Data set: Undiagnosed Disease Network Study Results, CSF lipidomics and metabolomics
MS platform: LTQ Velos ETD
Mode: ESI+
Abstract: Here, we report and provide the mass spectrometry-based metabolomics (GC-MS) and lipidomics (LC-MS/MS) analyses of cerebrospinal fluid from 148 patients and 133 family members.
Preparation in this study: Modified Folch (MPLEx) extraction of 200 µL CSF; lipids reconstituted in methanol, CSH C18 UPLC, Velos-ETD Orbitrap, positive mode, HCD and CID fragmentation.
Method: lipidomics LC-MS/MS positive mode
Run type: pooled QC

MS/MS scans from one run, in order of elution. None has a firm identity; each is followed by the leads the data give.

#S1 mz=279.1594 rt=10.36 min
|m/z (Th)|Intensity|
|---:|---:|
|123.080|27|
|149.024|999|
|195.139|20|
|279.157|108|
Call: Tentatively Dibutyl phthalate, CCCCOC(=O)c1ccccc1C(=O)OCCCC or a related isomer (C16H22O4, [M+H]+). Likely class: Benzene and substituted derivatives. (p = 0.52).
Structure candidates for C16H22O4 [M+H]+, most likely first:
- 52% Dibutyl phthalate, CCCCOC(=O)c1ccccc1C(=O)OCCCC
- 6% Diisobutyl phthalate, CC(C)COC(=O)c1ccccc1C(=O)OCC(C)C
- 4% Octyl hydrogen phthalate, CCCCCCCCOC(=O)c1ccccc1C(=O)O
- 38% not listed
Assigned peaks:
- m/z 149.024 C8H5O3+
- m/z 279.157 C16H23O4+ precursor

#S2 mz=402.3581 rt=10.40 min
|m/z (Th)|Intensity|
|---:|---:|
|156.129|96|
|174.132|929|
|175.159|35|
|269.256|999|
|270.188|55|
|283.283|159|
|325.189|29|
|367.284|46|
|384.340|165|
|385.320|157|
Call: Composition C23H48NO4+; not identified further. This scan alone may not settle the call.

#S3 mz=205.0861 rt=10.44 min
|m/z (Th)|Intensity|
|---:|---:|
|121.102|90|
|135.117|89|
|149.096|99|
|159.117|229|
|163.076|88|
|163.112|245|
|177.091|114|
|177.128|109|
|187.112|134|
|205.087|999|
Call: Tentative composition C12H13O3+. This scan alone may not settle the call.

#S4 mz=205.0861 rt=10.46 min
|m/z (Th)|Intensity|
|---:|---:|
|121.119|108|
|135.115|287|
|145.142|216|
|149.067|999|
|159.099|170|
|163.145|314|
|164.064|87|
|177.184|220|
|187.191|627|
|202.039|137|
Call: Tentative composition C12H13O3+. This scan alone may not settle the call. Some main peaks are unassigned, so the spectrum may be mixed.

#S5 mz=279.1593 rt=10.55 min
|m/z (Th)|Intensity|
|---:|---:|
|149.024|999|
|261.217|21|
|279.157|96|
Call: Likely formula C16H22O4 ([M+H]+, ion C16H23O4+). Likely class: Benzene and substituted derivatives. (p = 0.99).
Structure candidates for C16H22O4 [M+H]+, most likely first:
- 30% Dibutyl phthalate, CCCCOC(=O)c1ccccc1C(=O)OCCCC
- 17% Diisobutyl phthalate, CC(C)COC(=O)c1ccccc1C(=O)OCC(C)C
- 53% not listed
Assigned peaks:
- m/z 149.024 C8H5O3+
- m/z 279.157 C16H23O4+ precursor

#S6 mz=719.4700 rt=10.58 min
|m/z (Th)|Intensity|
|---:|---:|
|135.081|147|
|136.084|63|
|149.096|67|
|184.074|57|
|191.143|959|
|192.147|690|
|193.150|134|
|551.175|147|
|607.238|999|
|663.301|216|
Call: Fragments with one fitting formula: 149.096 C10H13O+, 135.081 C9H11O+.

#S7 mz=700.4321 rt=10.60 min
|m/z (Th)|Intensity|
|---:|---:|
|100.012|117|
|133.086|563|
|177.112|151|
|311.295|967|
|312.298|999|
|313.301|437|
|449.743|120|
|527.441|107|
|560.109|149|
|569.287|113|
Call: Tentative composition C42H58N3O6+. Another ion of the same compound would help confirm this.

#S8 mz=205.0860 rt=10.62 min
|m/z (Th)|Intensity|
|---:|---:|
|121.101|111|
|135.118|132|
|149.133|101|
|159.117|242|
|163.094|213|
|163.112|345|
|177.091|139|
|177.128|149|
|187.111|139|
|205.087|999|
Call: Tentative composition C12H13O3+. This scan alone may not settle the call.

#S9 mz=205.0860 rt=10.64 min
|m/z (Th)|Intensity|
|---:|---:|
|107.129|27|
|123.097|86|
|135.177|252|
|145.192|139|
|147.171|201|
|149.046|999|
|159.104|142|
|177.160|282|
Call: Tentative composition C12H13O3+. This scan alone may not settle the call. Some main peaks are unassigned, so the spectrum may be mixed.

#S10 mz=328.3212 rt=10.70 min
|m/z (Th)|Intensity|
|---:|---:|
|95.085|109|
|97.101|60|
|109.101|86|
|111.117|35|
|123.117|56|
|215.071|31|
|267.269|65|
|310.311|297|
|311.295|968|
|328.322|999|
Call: Likely NAE 18:0, CCCCCCCCCCCCCCCCCC(=O)NCCO or a close isomer (C20H41NO2, [M+H]+). Likely class: Organonitrogen compounds. (p = 0.70).
Structure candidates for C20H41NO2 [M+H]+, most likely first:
- 70% NAE 18:0, CCCCCCCCCCCCCCCCCC(=O)NCCO
- 30% not listed
Assigned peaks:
- m/z 95.085 C7H11+
- m/z 97.101 C7H13+
- m/z 109.101 C8H13+
- m/z 123.117 C9H15+
- m/z 267.269 C18H35O+ (C2H7NO lost)
- m/z 310.311 C20H40NO+ (H2O lost)
- m/z 311.295 C20H39O2+ (NH3 lost)
- m/z 328.322 C20H42NO2+ precursor

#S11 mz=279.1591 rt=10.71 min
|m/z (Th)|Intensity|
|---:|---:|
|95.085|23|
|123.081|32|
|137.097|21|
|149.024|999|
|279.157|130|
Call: Tentatively Dibutyl phthalate, CCCCOC(=O)c1ccccc1C(=O)OCCCC or a related isomer (C16H22O4, [M+H]+). Likely class: Benzene and substituted derivatives. (p = 0.51).
Structure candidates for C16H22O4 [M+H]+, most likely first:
- 51% Dibutyl phthalate, CCCCOC(=O)c1ccccc1C(=O)OCCCC
- 7% Diisobutyl phthalate, CC(C)COC(=O)c1ccccc1C(=O)OCC(C)C
- 5% MEHP, CCCCC(CC)COC(=O)c1ccccc1C(=O)O
- 37% not listed
Assigned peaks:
- m/z 149.024 C8H5O3+
- m/z 279.157 C16H23O4+ precursor

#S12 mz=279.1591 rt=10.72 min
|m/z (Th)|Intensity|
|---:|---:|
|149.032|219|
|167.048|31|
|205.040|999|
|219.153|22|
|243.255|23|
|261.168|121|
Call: Composition C16H23O4+; not identified further. This scan alone may not settle the call. Some main peaks are unassigned, so the spectrum may be mixed.

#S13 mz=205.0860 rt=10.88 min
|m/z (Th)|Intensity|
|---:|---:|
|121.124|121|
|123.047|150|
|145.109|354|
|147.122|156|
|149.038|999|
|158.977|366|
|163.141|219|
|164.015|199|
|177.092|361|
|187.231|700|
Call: Tentative composition C12H13O3+. This scan alone may not settle the call. Some main peaks are unassigned, so the spectrum may be mixed.

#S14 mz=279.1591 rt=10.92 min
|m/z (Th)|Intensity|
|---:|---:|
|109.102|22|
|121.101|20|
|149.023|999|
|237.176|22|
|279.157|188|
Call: Tentatively Dibutyl phthalate, CCCCOC(=O)c1ccccc1C(=O)OCCCC or a related isomer (C16H22O4, [M+H]+). Likely class: Benzene and substituted derivatives. (p = 0.51).
Structure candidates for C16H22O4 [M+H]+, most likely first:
- 51% Dibutyl phthalate, CCCCOC(=O)c1ccccc1C(=O)OCCCC
- 7% Diisobutyl phthalate, CC(C)COC(=O)c1ccccc1C(=O)OCC(C)C
- 5% MEHP, CCCCC(CC)COC(=O)c1ccccc1C(=O)O
- 37% not listed
Assigned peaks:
- m/z 149.023 C8H5O3+
- m/z 279.157 C16H23O4+ precursor

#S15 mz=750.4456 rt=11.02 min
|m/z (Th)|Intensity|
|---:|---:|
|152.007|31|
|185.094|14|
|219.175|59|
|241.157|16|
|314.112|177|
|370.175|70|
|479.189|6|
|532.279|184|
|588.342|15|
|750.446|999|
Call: Likely formula C44H61N3O6 ([M+Na]+, ion C44H61N3NaO6+). (p = 0.86).
Structure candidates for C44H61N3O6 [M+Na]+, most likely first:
- 24% CC(C)(C)c1cc(Cn2c(=O)n(Cc3cc(C(C)(C)C)c(O)c(C(C)(C)C)c3)c(=O)n(Cc3cc(C(C)(C)C)c(O)c(C(C)(C)C)c3)c2=O)ccc1O
- 3% CCCCc1cc(O)ccc1Cn1c(=O)n(Cc2cc(CCCC)c(O)c(CCCC)c2)c(=O)n(Cc2cc(CCCC)c(O)c(CCCC)c2)c1=O
- 73% not listed
Assigned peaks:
- m/z 152.007 C3H3N3NaO3+
- m/z 185.094 C11H14NaO+
- m/z 219.175 C15H23O+
- m/z 241.157 C15H22NaO+
- m/z 314.112 C14H17N3NaO4+
- m/z 370.175 C18H25N3NaO4+
- m/z 532.279 C29H39N3NaO5+
- m/z 750.446 C44H61N3NaO6+ precursor

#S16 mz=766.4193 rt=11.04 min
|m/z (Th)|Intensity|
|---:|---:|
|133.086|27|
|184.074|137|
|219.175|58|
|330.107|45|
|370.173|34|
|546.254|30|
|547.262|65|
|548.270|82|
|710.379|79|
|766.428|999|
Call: Fragments with one fitting formula: 133.086 C6H13O3+. Often a marker: 133.086 (polyethylene glycol unit); isomers are possible.

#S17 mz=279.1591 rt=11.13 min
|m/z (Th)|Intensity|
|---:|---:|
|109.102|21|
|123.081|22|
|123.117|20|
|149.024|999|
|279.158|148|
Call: Tentatively Dibutyl phthalate, CCCCOC(=O)c1ccccc1C(=O)OCCCC or a related isomer (C16H22O4, [M+H]+). Likely class: Benzene and substituted derivatives. (p = 0.52).
Structure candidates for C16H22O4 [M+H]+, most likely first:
- 52% Dibutyl phthalate, CCCCOC(=O)c1ccccc1C(=O)OCCCC
- 7% Diisobutyl phthalate, CC(C)COC(=O)c1ccccc1C(=O)OCC(C)C
- 5% MEHP, CCCCC(CC)COC(=O)c1ccccc1C(=O)O
- 36% not listed
Assigned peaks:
- m/z 149.024 C8H5O3+
- m/z 279.158 C16H23O4+ precursor

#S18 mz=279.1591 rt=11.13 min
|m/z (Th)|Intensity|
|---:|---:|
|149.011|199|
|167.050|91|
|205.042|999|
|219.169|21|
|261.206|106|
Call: Composition C16H23O4+; not identified further. This scan alone may not settle the call. Some main peaks are unassigned, so the spectrum may be mixed.

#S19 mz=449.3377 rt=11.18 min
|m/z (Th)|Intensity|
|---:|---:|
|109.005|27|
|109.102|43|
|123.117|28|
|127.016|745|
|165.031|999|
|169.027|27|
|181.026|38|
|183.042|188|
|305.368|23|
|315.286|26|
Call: Tentative composition C26H45N2O4+. This scan alone may not settle the call. Some main peaks are unassigned, so the spectrum may be mixed.

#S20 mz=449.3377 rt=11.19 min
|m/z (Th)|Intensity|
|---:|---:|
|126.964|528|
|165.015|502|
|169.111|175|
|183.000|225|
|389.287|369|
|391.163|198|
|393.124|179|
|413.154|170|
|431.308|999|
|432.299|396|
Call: Tentative composition C26H45N2O4+. This scan alone may not settle the call.

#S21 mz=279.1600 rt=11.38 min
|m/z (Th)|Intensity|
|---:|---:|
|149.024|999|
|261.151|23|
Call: Tentative composition C16H23O4+. (p = 0.54).
Structure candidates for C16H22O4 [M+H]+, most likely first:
- 30% Dibutyl phthalate, CCCCOC(=O)c1ccccc1C(=O)OCCCC
- 70% not listed
Assigned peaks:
- m/z 149.024 C8H5O3+

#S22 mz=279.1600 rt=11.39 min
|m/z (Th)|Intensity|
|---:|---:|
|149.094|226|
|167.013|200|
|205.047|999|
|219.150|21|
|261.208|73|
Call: Tentative composition C16H23O4+. This scan alone may not settle the call. Some main peaks are unassigned, so the spectrum may be mixed.

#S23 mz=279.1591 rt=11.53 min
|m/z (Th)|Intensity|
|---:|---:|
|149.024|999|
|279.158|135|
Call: Likely formula C16H22O4 ([M+H]+, ion C16H23O4+). Likely class: Benzene and substituted derivatives. (p = 0.89).
Structure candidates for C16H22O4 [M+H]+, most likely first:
- 30% Dibutyl phthalate, CCCCOC(=O)c1ccccc1C(=O)OCCCC
- 5% Octyl hydrogen phthalate, CCCCCCCCOC(=O)c1ccccc1C(=O)O
- 5% Diisobutyl phthalate, CC(C)COC(=O)c1ccccc1C(=O)OCC(C)C
- 60% not listed
Assigned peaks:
- m/z 149.024 C8H5O3+
- m/z 279.158 C16H23O4+ precursor

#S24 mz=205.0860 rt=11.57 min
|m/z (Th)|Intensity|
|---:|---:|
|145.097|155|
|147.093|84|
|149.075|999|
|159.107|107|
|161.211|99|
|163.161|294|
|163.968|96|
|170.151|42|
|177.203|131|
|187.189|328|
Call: Tentative composition C12H13O3+. This scan alone may not settle the call. Some main peaks are unassigned, so the spectrum may be mixed.

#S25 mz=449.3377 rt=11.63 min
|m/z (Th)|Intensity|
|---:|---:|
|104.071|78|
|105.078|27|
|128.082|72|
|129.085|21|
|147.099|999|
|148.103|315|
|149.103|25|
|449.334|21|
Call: Tentative composition C26H45N2O4+. This scan alone may not settle the call. Some main peaks are unassigned, so the spectrum may be mixed.

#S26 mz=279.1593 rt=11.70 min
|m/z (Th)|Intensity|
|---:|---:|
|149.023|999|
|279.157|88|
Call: Tentatively Dibutyl phthalate, CCCCOC(=O)c1ccccc1C(=O)OCCCC or a related isomer (C16H22O4, [M+H]+). Likely class: Benzene and substituted derivatives. (p = 0.52).
Structure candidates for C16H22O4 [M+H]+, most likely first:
- 52% Dibutyl phthalate, CCCCOC(=O)c1ccccc1C(=O)OCCCC
- 7% Diisobutyl phthalate, CC(C)COC(=O)c1ccccc1C(=O)OCC(C)C
- 5% MEHP, CCCCC(CC)COC(=O)c1ccccc1C(=O)O
- 36% not listed
Assigned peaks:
- m/z 149.023 C8H5O3+
- m/z 279.157 C16H23O4+ precursor

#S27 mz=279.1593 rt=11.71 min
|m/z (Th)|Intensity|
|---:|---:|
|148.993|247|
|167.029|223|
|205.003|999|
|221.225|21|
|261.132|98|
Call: Composition C16H23O4+; not identified further. This scan alone may not settle the call. Some main peaks are unassigned, so the spectrum may be mixed.

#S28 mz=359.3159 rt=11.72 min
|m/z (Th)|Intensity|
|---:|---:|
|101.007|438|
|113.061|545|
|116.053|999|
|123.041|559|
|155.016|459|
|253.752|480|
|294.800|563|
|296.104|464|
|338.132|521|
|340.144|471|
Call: Composition C21H43O4+; not identified further. This scan alone may not settle the call.

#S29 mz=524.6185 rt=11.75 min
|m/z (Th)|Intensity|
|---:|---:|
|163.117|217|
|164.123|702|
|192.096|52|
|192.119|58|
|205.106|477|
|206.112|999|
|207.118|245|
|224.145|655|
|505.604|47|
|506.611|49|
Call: Likely inorganic or metal-containing ion. This scan alone may not settle the call. (p = 0.78)

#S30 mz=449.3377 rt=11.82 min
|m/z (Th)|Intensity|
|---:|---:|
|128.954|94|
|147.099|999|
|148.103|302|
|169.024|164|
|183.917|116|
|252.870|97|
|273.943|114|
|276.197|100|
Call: Tentative composition C26H45N2O4+. This scan alone may not settle the call. Some main peaks are unassigned, so the spectrum may be mixed.
